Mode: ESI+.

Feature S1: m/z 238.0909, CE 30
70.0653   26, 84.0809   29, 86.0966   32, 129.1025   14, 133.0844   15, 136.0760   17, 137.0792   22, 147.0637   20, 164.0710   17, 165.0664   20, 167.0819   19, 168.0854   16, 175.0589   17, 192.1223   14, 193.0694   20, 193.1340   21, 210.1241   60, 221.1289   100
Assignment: Tentative composition C11H13N2O4+. The selected precursor is its M+1 isotope peak.

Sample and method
Sample origin: Bacteroides uniformis
MS platform: Thermo Orbitrap Exploris 480
Sample: strain: strain H8; medium: tryptic soy broth; material: culture supernatant; chromatography: Reversed phase; CORTECS UPLC T3 (50 x 2.1mm, 1.6um); condition: MECFS; sample source: Human gut bacteria
Study: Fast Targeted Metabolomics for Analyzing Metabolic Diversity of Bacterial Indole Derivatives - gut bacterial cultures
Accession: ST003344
